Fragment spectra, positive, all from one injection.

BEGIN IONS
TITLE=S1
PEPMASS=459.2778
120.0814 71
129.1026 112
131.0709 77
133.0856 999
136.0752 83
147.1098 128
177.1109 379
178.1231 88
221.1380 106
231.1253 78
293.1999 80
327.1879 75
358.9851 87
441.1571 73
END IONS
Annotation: Low-mass fragments fit 129.1026 C6H13N2O+, 120.0814 C8H10N+. It comes off at 204 s.

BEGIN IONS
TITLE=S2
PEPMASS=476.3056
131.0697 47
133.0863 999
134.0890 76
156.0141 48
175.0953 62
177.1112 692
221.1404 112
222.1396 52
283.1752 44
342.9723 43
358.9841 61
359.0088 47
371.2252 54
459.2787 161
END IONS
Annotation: Precursor loses NH3 to 459.2787. Fragments: 177.1112 C8H17O4+, 133.0863 C6H13O3+. [M+NH4]+ of C20H42O11, probably decaethylene glycol, OCCOCCOCCOCCOCCOCCOCCOCCOCCOCCO. Class: Organooxygen compounds. Estimated probability 0.73. It comes off at 206 s.
Structure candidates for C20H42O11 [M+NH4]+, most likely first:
  decaethylene glycol, OCCOCCOCCOCCOCCOCCOCCOCCOCCOCCO, p=0.73
  none of these, p=0.27

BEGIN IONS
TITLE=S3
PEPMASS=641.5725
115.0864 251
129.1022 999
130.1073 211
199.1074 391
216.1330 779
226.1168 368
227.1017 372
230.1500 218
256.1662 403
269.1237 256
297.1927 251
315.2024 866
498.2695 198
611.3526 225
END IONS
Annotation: Low-mass fragments fit 115.0864 C5H11N2O+. It comes off at 215 s.

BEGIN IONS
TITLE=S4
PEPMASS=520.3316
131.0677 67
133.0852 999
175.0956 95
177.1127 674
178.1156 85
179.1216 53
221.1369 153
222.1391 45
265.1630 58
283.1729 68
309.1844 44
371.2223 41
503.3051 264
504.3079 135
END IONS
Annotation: Precursor loses NH3 to 503.3051. Main product ions: 503.3051 C22H47O12+, 283.1729 C12H27O7+, 221.1369 C10H21O5+, 177.1127 C8H17O4+, 175.0956 C8H15O4+, 133.0852 C6H13O3+. [M+NH4]+ of C22H46O12; best candidate, uncertain: undecaethylene glycol, OCCOCCOCCOCCOCCOCCOCCOCCOCCOCCOCCO. Class: Organooxygen compounds. Estimated probability 0.67. It comes off at 218 s.
Structure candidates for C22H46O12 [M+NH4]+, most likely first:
  undecaethylene glycol, OCCOCCOCCOCCOCCOCCOCCOCCOCCOCCOCCO, p=0.67
  none of these, p=0.33

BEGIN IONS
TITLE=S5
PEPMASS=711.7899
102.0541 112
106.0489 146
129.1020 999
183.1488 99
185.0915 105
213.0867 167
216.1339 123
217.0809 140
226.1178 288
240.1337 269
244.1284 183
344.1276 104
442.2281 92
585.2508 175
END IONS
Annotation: Low-mass fragments fit 106.0489 C3H8NO3+, 102.0541 C4H8NO2+. It comes off at 224 s.

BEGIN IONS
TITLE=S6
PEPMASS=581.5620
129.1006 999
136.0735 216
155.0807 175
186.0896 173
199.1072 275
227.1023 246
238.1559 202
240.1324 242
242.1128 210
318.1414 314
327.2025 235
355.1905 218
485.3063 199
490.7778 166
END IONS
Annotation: Ranked ion formulas (unconfirmed): C36H73N2O3+ (score 0.13, explains 48%). It comes off at 226 s.

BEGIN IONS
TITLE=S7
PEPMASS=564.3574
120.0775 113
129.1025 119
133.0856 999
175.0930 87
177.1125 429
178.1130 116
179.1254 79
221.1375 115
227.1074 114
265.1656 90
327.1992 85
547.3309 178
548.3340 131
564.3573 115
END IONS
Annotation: Precursor loses NH3 to 547.3309. Fragments: 547.3309 C24H51O13+, 221.1375 C10H21O5+, 177.1125 C8H17O4+, 133.0856 C6H13O3+. [M+NH4]+ of C24H50O13, probably dodecaethylene glycol, OCCOCCOCCOCCOCCOCCOCCOCCOCCOCCOCCOCCO. Class: Organooxygen compounds. Estimated probability 0.81. It comes off at 227 s.
Structure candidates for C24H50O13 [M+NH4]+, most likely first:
  dodecaethylene glycol, OCCOCCOCCOCCOCCOCCOCCOCCOCCOCCOCCOCCO, p=0.81
  COC(COCCOCCOCCOCCOCCOCCOCCOCCOCCOCCO)OC, p=0.05
  OCCOCCOCCOCCOCCOCCCCOCCOCCOCCOCCOCCOO, p=0.04
  none of these, p=0.10

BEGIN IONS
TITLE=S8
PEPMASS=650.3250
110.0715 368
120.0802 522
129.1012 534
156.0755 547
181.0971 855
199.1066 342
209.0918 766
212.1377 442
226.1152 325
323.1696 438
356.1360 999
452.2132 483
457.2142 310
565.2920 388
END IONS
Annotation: Low-mass fragments fit 120.0802 C8H10N+. Possible markers: 120.0802 (phenylalanine immonium). It comes off at 230 s.

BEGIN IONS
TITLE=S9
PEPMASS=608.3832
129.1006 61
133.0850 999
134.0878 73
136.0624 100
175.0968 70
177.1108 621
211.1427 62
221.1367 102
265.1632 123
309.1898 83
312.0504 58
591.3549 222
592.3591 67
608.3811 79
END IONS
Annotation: Precursor loses NH3 to 591.3549. Peaks explained: 591.3549 C26H55O14+, 265.1632 C12H25O6+, 177.1108 C8H17O4+, 133.0850 C6H13O3+. [M+NH4]+ of C26H54O14, probably HO-PEG13-OH, OCCOCCOCCOCCOCCOCCOCCOCCOCCOCCOCCOCCOCCO. Class: Organooxygen compounds. Estimated probability 0.71. It comes off at 237 s.
Structure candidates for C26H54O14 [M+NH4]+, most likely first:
  HO-PEG13-OH, OCCOCCOCCOCCOCCOCCOCCOCCOCCOCCOCCOCCOCCO, p=0.71
  none of these, p=0.29

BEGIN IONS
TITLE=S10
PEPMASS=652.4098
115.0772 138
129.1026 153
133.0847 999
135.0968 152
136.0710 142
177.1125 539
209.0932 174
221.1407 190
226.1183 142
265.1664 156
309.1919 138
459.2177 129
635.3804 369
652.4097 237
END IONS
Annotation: Precursor loses NH3 to 635.3804. [M+NH4]+ of C28H58O15; best candidate, uncertain: HO-PEG14-OH, OCCOCCOCCOCCOCCOCCOCCOCCOCCOCCOCCOCCOCCOCCO. Class: Organooxygen compounds. This scan alone may not settle the call. Estimated probability 0.51. It comes off at 243 s.
Structure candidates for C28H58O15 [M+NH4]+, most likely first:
  HO-PEG14-OH, OCCOCCOCCOCCOCCOCCOCCOCCOCCOCCOCCOCCOCCOCCO, p=0.51
  none of these, p=0.49

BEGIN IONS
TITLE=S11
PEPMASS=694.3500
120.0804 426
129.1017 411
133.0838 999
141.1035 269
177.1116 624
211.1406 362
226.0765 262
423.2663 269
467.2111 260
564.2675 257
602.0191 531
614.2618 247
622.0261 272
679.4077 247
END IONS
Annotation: Low-mass fragments fit 120.0804 C8H10N+. Possible markers: 120.0804 (phenylalanine immonium). It comes off at 250 s.

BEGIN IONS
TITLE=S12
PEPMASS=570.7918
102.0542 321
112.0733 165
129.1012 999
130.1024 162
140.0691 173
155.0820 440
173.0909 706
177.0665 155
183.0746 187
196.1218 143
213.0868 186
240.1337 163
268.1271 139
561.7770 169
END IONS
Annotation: Low-mass fragments fit 102.0542 C4H8NO2+. It comes off at 276 s.

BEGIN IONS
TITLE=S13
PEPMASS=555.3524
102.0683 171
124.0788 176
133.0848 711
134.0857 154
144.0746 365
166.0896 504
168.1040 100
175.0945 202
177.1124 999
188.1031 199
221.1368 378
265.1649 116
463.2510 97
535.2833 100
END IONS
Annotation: Best ion formula, uncertain: C26H47N6O7+. This spectrum alone may not be enough to confirm it. Estimated probability 0.59. It comes off at 294 s.

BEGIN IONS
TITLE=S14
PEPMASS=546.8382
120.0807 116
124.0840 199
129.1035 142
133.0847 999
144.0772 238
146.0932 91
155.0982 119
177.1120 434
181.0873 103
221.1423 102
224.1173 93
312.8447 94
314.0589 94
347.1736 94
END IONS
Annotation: Low-mass fragments fit 120.0807 C8H10N+. It comes off at 294 s.

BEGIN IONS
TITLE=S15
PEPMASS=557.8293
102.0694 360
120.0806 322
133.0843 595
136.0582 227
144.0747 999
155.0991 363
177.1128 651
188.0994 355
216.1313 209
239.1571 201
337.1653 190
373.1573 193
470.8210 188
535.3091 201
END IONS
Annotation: Low-mass fragments fit 120.0806 C8H10N+. Possible markers: 120.0806 (phenylalanine immonium). It comes off at 295 s.

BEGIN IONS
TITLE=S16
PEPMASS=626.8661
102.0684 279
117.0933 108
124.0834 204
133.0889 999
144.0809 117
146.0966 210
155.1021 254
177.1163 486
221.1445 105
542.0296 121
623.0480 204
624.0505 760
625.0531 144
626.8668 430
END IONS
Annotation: Low-mass fragments fit 146.0966 C10H12N+, 144.0809 C10H10N+. It comes off at 305 s.

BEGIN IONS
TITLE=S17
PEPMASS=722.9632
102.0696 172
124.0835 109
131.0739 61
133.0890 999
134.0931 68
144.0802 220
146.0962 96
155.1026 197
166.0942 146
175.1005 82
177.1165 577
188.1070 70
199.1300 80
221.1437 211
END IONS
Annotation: Low-mass fragments fit 146.0962 C10H12N+, 144.0802 C10H10N+. It comes off at 317 s.

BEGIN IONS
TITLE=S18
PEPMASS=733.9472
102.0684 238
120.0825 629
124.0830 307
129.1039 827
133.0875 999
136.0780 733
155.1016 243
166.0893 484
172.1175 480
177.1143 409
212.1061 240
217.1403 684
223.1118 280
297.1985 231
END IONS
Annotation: Low-mass fragments fit 172.1175 C6H14N5O+. It comes off at 319 s.

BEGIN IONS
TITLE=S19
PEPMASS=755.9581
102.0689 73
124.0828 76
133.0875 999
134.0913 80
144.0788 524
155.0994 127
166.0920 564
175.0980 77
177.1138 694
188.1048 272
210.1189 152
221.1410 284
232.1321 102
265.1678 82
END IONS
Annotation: Not annotated. It comes off at 320 s.

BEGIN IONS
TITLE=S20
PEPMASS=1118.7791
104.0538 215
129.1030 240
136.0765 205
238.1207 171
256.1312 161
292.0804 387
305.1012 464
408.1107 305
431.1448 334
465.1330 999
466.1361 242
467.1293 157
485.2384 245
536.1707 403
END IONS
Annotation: Low-mass fragments fit 136.0765 C8H10NO+, 129.1030 C6H13N2O+. Possible markers: 136.0765 (tyrosine immonium). It comes off at 323 s.

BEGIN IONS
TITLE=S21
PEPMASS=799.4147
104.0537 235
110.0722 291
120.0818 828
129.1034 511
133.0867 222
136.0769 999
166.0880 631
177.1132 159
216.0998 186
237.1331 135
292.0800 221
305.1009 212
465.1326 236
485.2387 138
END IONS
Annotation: Best ion formula, uncertain: C36H55N12O9+. Estimated probability 0.78. It comes off at 323 s.

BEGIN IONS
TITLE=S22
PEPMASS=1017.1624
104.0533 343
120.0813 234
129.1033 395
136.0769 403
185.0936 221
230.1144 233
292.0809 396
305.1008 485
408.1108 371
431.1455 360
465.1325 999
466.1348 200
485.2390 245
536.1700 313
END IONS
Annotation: Low-mass fragments fit 120.0813 C8H10N+. Possible markers: 120.0813 (phenylalanine immonium). It comes off at 324 s.

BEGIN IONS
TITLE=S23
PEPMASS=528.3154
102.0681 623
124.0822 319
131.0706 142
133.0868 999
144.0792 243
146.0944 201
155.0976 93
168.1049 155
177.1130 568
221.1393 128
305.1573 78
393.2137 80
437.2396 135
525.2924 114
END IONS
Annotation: [M+H]+ of C22H45N3O11; best candidate, uncertain: [N-]=[N+]=NCCOCCOCCOCCOCCOCCOCCOCCOCCOCCOCCO. This scan alone may not settle the call. Estimated probability 0.61. It comes off at 325 s.
Structure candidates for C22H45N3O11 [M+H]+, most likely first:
  [N-]=[N+]=NCCOCCOCCOCCOCCOCCOCCOCCOCCOCCOCCO, p=0.61
  none of these, p=0.39

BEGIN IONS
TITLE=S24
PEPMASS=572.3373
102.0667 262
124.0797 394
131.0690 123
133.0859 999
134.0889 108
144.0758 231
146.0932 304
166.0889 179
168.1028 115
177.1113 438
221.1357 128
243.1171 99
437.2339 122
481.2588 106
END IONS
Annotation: [M+H]+ of C24H49N3O12; best candidate, uncertain: [N-]=[N+]=NCCOCCOCCOCCOCCOCCOCCOCCOCCOCCOCCOCCO. This scan alone may not settle the call. Estimated probability 0.68. It comes off at 332 s.
Structure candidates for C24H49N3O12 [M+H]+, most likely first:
  [N-]=[N+]=NCCOCCOCCOCCOCCOCCOCCOCCOCCOCCOCCOCCO, p=0.68
  none of these, p=0.32

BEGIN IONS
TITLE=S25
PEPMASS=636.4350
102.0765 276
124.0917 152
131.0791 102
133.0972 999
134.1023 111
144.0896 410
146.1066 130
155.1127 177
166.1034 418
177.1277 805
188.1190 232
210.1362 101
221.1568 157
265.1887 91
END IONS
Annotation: No annotation. It comes off at 338 s.

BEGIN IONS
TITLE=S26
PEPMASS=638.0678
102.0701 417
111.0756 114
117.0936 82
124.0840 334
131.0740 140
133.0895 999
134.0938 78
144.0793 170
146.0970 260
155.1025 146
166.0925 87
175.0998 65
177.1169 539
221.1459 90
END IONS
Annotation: Low-mass fragments fit 146.0970 C10H12N+. It comes off at 339 s.

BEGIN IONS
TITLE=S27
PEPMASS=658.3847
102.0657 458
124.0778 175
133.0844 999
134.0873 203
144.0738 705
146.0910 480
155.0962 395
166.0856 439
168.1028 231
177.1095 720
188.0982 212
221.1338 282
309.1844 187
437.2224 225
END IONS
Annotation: Low-mass fragments fit 168.1028 C9H14NO2+, 146.0910 C5H12N3O2+. It comes off at 341 s.

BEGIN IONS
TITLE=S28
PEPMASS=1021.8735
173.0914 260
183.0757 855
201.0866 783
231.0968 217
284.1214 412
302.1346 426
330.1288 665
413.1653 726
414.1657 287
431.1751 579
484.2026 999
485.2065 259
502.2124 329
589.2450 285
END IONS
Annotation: No annotation. It comes off at 350 s.

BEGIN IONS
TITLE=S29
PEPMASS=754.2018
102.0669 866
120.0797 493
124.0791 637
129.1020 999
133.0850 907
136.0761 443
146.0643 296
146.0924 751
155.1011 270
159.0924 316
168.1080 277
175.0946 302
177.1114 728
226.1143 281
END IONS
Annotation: Low-mass fragments fit 136.0761 C8H10NO+. Possible markers: 136.0761 (tyrosine immonium). It comes off at 369 s.

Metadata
Source: Homo sapiens
MS platform: maXis
Study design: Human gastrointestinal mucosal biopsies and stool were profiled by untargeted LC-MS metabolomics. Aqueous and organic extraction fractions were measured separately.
Method: aqueous extract, maXis
Material: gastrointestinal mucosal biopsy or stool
Study: Human dataset
